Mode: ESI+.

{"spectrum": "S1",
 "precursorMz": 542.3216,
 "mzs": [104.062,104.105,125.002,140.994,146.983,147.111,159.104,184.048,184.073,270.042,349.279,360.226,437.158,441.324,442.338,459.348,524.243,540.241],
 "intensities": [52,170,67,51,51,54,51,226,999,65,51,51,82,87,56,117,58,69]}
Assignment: Composition C28H49NO7P+; not identified further. tR 5.6 min.

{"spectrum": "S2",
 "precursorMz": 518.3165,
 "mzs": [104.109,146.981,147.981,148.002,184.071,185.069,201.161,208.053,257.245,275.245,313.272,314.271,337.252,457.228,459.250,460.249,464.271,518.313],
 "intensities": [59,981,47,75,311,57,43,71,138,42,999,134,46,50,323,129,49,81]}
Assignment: Tentatively the lipid LPC 16:0 (C24H50NO7P, [M+Na]+). tR 5.8 min.
Peak assignments: m/z 146.981 C2H5NaO4P+; m/z 257.245 C16H33O2+; m/z 313.272 C19H37O3+; m/z 464.271 C20H44NNaO7P+ loss of C4H6; m/z 518.313 C24H50NNaO7P+ (precursor)

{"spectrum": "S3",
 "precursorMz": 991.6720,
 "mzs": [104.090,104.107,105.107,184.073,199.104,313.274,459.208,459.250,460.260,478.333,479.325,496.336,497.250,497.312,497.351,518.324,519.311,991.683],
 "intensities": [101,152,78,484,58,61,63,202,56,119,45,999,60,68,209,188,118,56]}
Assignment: Composition C48H101N2O14P2+; not identified further. A better scan would help confirm this. tR 5.9 min.
Peak assignments: m/z 104.107 C5H14NO+; m/z 184.073 C5H15NO4P+; m/z 496.336 C24H51NO7P+; m/z 518.324 C33H44NO4+

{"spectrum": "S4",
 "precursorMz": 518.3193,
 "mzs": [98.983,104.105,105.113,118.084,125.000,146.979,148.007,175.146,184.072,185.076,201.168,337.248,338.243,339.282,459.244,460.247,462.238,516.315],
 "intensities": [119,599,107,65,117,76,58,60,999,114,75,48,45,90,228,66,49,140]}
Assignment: Best ion formula, uncertain: C24H50NNaO7P+. A better scan would help confirm this. tR 6.1 min.
Peak assignments: m/z 459.244 C21H41NaO7P+ loss of C3H9N

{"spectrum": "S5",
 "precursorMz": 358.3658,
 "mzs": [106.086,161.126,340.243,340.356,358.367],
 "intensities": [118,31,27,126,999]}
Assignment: Composition C22H48NO2+; not identified further. tR 6.1 min.
Peak assignments: m/z 106.086 C4H12NO2+; m/z 340.356 C22H46NO+ loss of H2O; m/z 358.367 C22H48NO2+ (precursor)
Structure candidates, most likely first: 27% behenic-acid, CCCCCCCCCCCCCCCCCCCCCC(=O)O as [M+NH4]+; 5% Stearyldiethanolamine, CCCCCCCCCCCCCCCCCCN(CCO)CCO as [M+H]+; 68% other

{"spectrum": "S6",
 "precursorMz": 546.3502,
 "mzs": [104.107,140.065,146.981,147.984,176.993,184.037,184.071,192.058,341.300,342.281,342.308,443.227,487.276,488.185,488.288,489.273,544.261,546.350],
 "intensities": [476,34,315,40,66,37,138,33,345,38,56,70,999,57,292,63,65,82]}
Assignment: Tentatively the lipid LPC 18:0 (C26H54NO7P, [M+Na]+). A better scan would help confirm this. tR 6.4 min.
Peak assignments: m/z 104.107 C5H14NO+; m/z 146.981 C2H5NaO4P+; m/z 487.276 C23H45NaO7P+ loss of C3H9N; m/z 546.350 C26H54NNaO7P+ (precursor)

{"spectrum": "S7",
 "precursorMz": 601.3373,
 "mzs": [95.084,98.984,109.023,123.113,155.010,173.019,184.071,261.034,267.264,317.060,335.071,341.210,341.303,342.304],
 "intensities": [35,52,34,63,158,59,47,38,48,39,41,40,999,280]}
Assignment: Probably LPI 18:0, C27H53O12P, as [M+H]+. tR 6.7 min.
Peak assignments: m/z 98.984 H4O4P+; m/z 155.010 C3H8O5P+; m/z 335.071 C9H20O11P+; m/z 341.303 C21H41O3+

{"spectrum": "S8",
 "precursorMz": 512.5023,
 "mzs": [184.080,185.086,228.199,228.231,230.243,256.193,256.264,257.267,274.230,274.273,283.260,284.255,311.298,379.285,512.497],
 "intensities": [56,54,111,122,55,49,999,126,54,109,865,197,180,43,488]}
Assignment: Composition C32H66NO3+; not identified further. A better scan would help confirm this. tR 7.6 min.

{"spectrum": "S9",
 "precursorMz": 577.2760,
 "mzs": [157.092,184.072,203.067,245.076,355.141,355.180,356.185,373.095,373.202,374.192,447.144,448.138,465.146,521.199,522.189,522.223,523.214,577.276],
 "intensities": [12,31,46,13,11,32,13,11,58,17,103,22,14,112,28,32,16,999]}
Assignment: Composition C32H42NaO8+; not identified further. A better scan would help confirm this. tR 7.7 min.

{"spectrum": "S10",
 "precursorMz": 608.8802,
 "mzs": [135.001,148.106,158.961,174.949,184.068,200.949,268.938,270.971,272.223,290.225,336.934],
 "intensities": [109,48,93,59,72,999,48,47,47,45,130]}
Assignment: Likely inorganic or metal-containing ion. tR 8.2 min.

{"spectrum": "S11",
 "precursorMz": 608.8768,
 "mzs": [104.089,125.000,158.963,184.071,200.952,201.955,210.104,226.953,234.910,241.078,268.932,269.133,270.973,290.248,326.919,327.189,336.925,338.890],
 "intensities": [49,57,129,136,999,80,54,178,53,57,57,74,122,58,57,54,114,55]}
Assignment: Likely inorganic or metal-containing ion. tR 8.3 min.

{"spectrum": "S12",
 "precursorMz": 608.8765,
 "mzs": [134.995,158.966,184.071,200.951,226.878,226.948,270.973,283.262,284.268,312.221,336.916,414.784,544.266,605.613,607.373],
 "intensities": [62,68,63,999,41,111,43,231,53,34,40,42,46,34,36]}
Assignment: Likely inorganic or metal-containing ion. tR 8.4 min.

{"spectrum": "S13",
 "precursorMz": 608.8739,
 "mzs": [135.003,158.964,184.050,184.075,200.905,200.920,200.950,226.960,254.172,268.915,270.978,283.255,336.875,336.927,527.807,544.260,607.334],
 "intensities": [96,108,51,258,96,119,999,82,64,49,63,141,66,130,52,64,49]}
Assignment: Likely inorganic or metal-containing ion. A better scan would help confirm this. tR 8.5 min.

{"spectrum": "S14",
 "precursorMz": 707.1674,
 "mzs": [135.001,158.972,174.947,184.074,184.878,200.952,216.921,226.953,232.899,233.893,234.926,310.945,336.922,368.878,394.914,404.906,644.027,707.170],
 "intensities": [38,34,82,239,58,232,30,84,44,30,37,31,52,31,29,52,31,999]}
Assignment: Likely siloxane background ion. A better scan would help confirm this. tR 8.5 min.

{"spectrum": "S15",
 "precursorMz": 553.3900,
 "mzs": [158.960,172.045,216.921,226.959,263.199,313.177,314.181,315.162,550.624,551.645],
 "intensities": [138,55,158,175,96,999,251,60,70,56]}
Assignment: Best ion formula, uncertain: C30H58NaO5S+. A better scan would help confirm this. tR 8.9 min.
Peak assignments: m/z 263.199 C17H27O2+; m/z 313.177 C15H30NaO3S+; m/z 315.162 C16H27O4S+
Structure candidates for C30H58O5S [M+Na]+, most likely first: 24% Didodecyl 3,3'-sulphinylbispropionate, CCCCCCCCCCCCOC(=O)CC[S+]([O-])CCC(=O)OCCCCCCCCCCCC; 76% other

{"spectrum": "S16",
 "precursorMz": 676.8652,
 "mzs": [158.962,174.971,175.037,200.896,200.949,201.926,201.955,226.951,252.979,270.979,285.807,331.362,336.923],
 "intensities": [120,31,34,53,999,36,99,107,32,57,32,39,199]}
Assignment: Likely inorganic or metal-containing ion. tR 8.9 min.

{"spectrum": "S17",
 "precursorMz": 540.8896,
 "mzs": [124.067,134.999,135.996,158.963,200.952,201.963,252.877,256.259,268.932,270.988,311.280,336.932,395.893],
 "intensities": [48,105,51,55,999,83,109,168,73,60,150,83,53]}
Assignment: Likely inorganic or metal-containing ion. tR 9.1 min.

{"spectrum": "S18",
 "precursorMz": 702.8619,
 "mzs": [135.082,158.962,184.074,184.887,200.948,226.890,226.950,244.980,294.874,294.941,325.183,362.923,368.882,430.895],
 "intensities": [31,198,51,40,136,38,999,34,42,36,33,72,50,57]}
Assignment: Reads as salt cluster ion (C10O10F15Na6+). tR 9.1 min.

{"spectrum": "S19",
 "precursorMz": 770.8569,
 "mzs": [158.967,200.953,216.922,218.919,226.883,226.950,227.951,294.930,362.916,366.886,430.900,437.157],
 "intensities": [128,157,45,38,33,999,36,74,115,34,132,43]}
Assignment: Reads as salt cluster ion (C11H7O18F6Na10+). tR 9.3 min.

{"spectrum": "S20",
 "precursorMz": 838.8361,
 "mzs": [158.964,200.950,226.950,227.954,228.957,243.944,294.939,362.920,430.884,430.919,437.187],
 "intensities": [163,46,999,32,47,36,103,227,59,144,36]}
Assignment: Reads as salt cluster ion (C12H8O20F6Na11+). tR 9.4 min.

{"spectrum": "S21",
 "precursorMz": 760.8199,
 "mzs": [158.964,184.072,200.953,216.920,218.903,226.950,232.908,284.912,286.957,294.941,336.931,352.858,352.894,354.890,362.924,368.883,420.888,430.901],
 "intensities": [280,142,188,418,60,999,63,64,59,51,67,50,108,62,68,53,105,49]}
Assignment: Reads as salt cluster ion (C10H10O20ClNa12+). tR 9.4 min.

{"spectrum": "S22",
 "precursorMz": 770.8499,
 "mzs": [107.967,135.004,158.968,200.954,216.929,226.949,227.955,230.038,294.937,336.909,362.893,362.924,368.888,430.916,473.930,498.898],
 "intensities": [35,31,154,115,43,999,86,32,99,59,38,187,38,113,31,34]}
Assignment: Reads as salt cluster ion (C11H7O18F6Na10+). tR 9.5 min.

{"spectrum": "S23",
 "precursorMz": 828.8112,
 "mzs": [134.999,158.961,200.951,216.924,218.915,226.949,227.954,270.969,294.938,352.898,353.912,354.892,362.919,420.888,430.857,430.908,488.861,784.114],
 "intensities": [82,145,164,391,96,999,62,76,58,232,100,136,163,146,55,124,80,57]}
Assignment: Reads as salt cluster ion (C11H11O22ClNa13+). tR 9.5 min.

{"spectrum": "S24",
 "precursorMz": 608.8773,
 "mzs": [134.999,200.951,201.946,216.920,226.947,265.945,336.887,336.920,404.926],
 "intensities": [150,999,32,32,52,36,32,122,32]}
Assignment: Likely inorganic or metal-containing ion. tR 9.5 min.

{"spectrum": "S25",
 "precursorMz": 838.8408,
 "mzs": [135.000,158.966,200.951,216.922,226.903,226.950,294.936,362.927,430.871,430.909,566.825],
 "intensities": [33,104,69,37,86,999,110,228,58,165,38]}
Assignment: Reads as salt cluster ion (C12H8O20F6Na11+). tR 9.5 min.

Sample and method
Source given for the study: animalia
Instrument: maXis
Preparation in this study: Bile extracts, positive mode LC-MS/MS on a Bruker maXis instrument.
Material: bile
Method: positive mode LC-MS/MS, maXis
Study: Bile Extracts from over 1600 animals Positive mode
Keywords: Bile Acids, Animals, Bile Salts
Accession: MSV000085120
